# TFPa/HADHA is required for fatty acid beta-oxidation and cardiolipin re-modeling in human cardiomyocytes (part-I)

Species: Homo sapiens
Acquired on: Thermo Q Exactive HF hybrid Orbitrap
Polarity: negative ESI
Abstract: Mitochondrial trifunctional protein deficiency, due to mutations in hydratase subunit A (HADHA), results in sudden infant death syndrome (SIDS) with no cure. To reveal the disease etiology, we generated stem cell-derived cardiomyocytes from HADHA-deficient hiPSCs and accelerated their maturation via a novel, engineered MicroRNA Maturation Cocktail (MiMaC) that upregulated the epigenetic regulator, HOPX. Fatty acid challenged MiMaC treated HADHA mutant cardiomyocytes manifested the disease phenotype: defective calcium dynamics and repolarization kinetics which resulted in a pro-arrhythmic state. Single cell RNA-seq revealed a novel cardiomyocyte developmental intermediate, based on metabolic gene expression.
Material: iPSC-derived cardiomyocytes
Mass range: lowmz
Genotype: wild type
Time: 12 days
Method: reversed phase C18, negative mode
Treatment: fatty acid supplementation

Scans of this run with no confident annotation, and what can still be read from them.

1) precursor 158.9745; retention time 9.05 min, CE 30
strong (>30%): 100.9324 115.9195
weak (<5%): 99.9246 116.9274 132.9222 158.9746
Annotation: Likely inorganic or metal-containing ion. (p = 0.80)

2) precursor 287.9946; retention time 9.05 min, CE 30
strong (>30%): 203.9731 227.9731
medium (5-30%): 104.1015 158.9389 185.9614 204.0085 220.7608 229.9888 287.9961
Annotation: Likely inorganic or metal-containing ion. (p = 0.80)

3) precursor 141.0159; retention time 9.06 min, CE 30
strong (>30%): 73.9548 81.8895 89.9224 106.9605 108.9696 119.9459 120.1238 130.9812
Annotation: Likely inorganic or metal-containing ion. (p = 0.65)
